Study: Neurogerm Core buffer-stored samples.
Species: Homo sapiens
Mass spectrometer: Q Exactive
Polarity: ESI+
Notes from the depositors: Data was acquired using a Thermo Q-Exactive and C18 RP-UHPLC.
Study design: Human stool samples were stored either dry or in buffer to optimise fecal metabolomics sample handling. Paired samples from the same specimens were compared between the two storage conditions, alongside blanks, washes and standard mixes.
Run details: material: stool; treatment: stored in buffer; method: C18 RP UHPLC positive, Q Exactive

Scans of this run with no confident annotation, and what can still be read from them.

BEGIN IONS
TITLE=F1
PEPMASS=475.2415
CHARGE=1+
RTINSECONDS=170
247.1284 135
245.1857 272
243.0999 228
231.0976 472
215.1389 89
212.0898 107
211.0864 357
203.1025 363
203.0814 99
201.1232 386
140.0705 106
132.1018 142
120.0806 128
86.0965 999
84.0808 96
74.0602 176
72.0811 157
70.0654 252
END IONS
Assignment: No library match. No formula scored well. Small ions: 140.0705 C7H10NO2+, 132.1018 C6H14NO2+, 120.0806 C8H10N+, 86.0965 C5H12N+, 84.0808 C5H10N+, 74.0602 C3H8NO+, 72.0811 C4H10N+, 70.0654 C4H8N+.

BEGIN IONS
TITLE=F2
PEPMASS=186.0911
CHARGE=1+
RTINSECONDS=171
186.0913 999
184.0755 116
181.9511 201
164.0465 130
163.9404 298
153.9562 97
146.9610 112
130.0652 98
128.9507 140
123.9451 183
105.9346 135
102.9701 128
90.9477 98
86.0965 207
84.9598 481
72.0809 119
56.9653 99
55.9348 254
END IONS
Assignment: Best ion formula, uncertain: C12H12NO+. The call may need more than this one scan. Much of the strong signal is not assigned to this ion.

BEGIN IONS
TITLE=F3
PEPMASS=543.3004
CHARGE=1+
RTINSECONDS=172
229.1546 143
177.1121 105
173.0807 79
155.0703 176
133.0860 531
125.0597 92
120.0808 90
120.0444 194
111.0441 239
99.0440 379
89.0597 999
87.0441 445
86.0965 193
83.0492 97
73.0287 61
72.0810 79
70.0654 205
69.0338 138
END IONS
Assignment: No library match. No formula scored well. Small ions: 155.0703 C8H11O3+, 133.0860 C6H13O3+, 125.0597 C7H9O2+, 120.0808 C8H10N+, 111.0441 C6H7O2+, 99.0440 C5H7O2+, 89.0597 C4H9O2+, 87.0441 C4H7O2+, 86.0965 C5H12N+, 83.0492 C5H7O+, 73.0287 C3H5O2+, 72.0810 C4H10N+, 70.0654 C4H8N+, 69.0338 C4H5O+.

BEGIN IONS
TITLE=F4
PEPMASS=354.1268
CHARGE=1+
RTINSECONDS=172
354.1271 999 C19H20N3O2S+ precursor
336.1159 16
312.1157 82 C17H18N3OS+ (C2H2O lost)
269.0740 65 C15H13N2OS+ (C4H7NO lost)
227.0354 34
226.0322 525 C13H8NOS+ (C6H12N2O lost)
112.0757 51 C6H10NO+
86.0964 25 C5H12N+
86.0600 23 C4H8NO+
84.0809 18
70.0654 35 C4H8N+
END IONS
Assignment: Best ion formula, uncertain: C19H20N3O2S+.

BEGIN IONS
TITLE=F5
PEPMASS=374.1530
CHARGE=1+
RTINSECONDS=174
374.1536 240 C19H24N3O3S+ precursor
326.1860 40 C19H24N3O2+ (OS lost)
269.0739 249 C15H13N2OS+ (C4H11NO2 lost)
222.1107 78
221.1074 999 C15H13N2+ (C4H11NO3S lost)
132.1019 31
86.0965 72 C5H12N+
84.0809 30
70.0654 40 C4H8N+
END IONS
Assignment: Likely formula C19H23N3O3S ([M+H]+, ion C19H24N3O3S+).

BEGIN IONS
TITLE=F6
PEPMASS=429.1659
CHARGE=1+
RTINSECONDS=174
269.1504 289 C14H17N6+ (C4H5ClN4O lost)
239.0694 324 C10H12ClN4O+ (C8H10N6 lost)
217.1545 60
213.1598 63
199.1800 50
192.1067 38
191.1039 999 C8H11N6+
185.1646 94
173.0225 159 C5H6ClN4O+
161.0226 271 C4H6ClN4O+
120.0807 46 C8H10N+
116.0707 40
110.0714 40
86.0965 331 C5H12N+
84.0810 58 C5H10N+
79.0544 345 C6H7+
72.0810 234 C4H10N+
70.0655 163 C4H8N+
END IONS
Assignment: [M+H]+ of C18H21ClN10O; best candidate, uncertain: Nc1nc(Cl)c(N)c(OCC2C=CC(n3cnc4c(NC5CC5)nc(N)nc43)C2)n1. Class: Nucleoside and nucleotide analogues.
Ranked candidates for C18H21ClN10O [M+H]+: 0.52 Nc1nc(Cl)c(N)c(OCC2C=CC(n3cnc4c(NC5CC5)nc(N)nc43)C2)n1 | 0.05 Nc1nc(N)c(Cl)c(OCC2C=CC(n3cnc4c(NC5CC5)nc(N)nc43)C2)n1 (in silico) | 0.43 something else

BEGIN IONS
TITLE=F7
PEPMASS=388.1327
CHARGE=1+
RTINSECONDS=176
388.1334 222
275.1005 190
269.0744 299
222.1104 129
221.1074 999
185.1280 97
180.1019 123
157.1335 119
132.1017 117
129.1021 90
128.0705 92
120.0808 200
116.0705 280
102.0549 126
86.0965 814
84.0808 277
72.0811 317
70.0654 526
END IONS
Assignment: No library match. Formula candidates: C19H22N3O4S+ 0.50. If right, neutral C19H21N3O4S, [M+H]+. If C19H22N3O4S+: fragments: 269.0744 C15H13N2OS+, 221.1074 C15H13N2+, 185.1280 C9H17N2O2+, 180.1019 C10H14NO2+, 132.1017 C6H14NO2+, 129.1021 C6H13N2O+, 128.0705 C6H10NO2+, 120.0808 C8H10N+, 116.0705 C5H10NO2+, 102.0549 C4H8NO2+, 86.0965 C5H12N+, 84.0808 C5H10N+, 72.0811 C4H10N+, 70.0654 C4H8N+.

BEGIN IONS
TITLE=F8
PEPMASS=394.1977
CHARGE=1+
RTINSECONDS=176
262.1183 131 C13H16N3O3+ (C6H12O3 lost)
235.1272 189
234.1237 748 C12H16N3O2+ (C7H12O4 lost)
217.0973 235 C12H13N2O2+ (C7H15NO4 lost)
187.0899 86
175.0866 215 C10H11N2O+
172.0755 82 C11H10NO+
132.1018 92 C6H14NO2+
130.0651 212 C9H8N+
128.0705 230 C6H10NO2+
121.0842 152
120.0808 999 C8H10N+
116.0706 115 C5H10NO2+
104.0528 151
86.0965 569 C5H12N+
84.0809 86 C5H10N+
72.0810 93 C4H10N+
70.0654 209 C4H8N+
END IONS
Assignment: Best ion formula, uncertain: C19H28N3O6+.
Ranked candidates for C19H27N3O6 [M+H]+: 0.14 Leu-Asp-Phe, CC(C)CC(N)C(=O)NC(CC(=O)O)C(=O)NC(Cc1ccccc1)C(=O)O | 0.11 Asp-Leu-Phe, CC(C)CC(NC(=O)C(N)CC(=O)O)C(=O)NC(Cc1ccccc1)C(=O)O | 0.05 Asp-Phe-Leu, CC(C)CC(NC(=O)C(Cc1ccccc1)NC(=O)C(N)CC(=O)O)C(=O)O | 0.04 Phe-Asp-Leu, CC(C)CC(NC(=O)C(CC(=O)O)NC(=O)C(N)Cc1ccccc1)C(=O)O | 0.04 Leu-Phe-Asp, CC(C)CC(N)C(=O)NC(Cc1ccccc1)C(=O)NC(CC(=O)O)C(=O)O | 0.62 something else

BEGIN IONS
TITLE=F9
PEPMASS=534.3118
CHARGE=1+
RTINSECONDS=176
177.1118 137 C8H17O4+
136.0758 167
133.0859 488 C6H13O3+
131.0701 122 C6H11O3+
129.1020 178
120.0809 295
116.0704 119
110.0714 143
103.0389 999 C4H7O3+
102.0550 119
101.0709 143
89.0598 786 C4H9O2+
87.0440 327 C4H7O2+
86.0965 859
84.0809 242
84.0445 265
72.0810 459
70.0654 551
END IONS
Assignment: Best ion formula, uncertain: C22H48NO13+.

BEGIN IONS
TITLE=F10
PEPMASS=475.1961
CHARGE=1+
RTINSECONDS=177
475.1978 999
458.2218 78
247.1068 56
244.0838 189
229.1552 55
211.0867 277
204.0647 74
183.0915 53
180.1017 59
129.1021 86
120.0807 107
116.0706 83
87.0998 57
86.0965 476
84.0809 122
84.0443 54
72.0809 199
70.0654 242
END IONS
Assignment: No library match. No formula scored well. Small ions: 129.1021 C6H13N2O+, 120.0807 C8H10N+, 116.0706 C5H10NO2+, 86.0965 C5H12N+, 84.0809 C5H10N+, 84.0443 C4H6NO+, 72.0809 C4H10N+, 70.0654 C4H8N+.

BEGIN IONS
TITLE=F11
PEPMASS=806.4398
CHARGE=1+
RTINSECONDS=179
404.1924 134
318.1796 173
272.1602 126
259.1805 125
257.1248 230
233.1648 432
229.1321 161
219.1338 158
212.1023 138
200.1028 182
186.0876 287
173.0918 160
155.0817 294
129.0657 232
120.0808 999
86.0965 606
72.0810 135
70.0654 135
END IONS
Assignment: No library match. No formula scored well. Small ions: 173.0918 C7H13N2O3+, 155.0817 C7H11N2O2+, 129.0657 C5H9N2O2+, 120.0808 C8H10N+, 86.0965 C5H12N+, 72.0810 C4H10N+, 70.0654 C4H8N+.

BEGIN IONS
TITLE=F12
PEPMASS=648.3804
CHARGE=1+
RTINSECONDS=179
300.1911 351
207.1127 161
177.1126 160 C8H17O4+
169.0972 213
155.0706 146 C8H11O3+
141.1021 132
133.0858 741 C6H13O3+
120.0808 218
111.0442 221 C6H7O2+
110.0715 120
99.0441 236 C5H7O2+
89.0597 999 C4H9O2+
87.0554 161
87.0442 248 C4H7O2+
86.0965 481
84.0810 146
72.0810 237
70.0654 682
END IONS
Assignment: Best ion formula, uncertain: C28H58NO15+.

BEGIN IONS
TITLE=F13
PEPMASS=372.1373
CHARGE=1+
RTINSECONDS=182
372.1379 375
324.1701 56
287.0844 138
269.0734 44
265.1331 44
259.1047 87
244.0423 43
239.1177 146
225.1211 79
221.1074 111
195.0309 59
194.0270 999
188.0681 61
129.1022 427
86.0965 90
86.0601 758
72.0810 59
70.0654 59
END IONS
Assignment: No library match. Formula candidates: C19H22N3O3S+ 0.88. If right, neutral C19H21N3O3S, [M+H]+. If C19H22N3O3S+: fragments: 324.1701 C19H22N3O2+, 287.0844 C15H15N2O2S+, 269.0734 C15H13N2OS+, 265.1331 C17H17N2O+, 244.0423 C13H10NO2S+, 239.1177 C15H15N2O+, 221.1074 C15H13N2+, 194.0270 C9H8NO2S+, 129.1022 C6H13N2O+, 86.0965 C5H12N+, 86.0601 C4H8NO+, 72.0810 C4H10N+, 70.0654 C4H8N+.

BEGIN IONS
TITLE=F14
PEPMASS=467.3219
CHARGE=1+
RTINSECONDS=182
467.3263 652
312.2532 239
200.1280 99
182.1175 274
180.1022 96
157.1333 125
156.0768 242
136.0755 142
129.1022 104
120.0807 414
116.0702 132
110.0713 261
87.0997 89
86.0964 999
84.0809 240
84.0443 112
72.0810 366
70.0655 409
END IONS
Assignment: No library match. Formula candidates: C24H43N4O5+ 0.34. Small ions: 129.1022 C6H13N2O+, 120.0807 C8H10N+, 116.0702 C5H10NO2+, 110.0713 C5H8N3+, 86.0964 C5H12N+, 84.0809 C5H10N+, 84.0443 C4H6NO+, 72.0810 C4H10N+, 70.0655 C4H8N+.

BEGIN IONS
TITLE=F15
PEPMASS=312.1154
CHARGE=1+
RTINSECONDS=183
312.1157 999 C17H18N3OS+ precursor
265.1523 103
264.1491 973 C17H18N3+ (OS lost)
247.1226 31
222.1107 65
221.1073 679 C15H13N2+ (C2H5NOS lost)
220.0664 29
195.0916 144 C13H11N2+ (C4H7NOS lost)
70.0654 99 C4H8N+
END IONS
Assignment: [M+H]+ of C17H17N3OS, probably 6-piperazin-1-ylbenzo[b][1,4]benzothiazepine 11-oxide, O=S1c2ccccc2N=C(N2CCNCC2)c2ccccc21. Class: Benzothiazepines.
Ranked candidates for C17H17N3OS [M+H]+: 0.77 6-piperazin-1-ylbenzo[b][1,4]benzothiazepine 11-oxide, O=S1c2ccccc2N=C(N2CCNCC2)c2ccccc21 | 0.23 something else
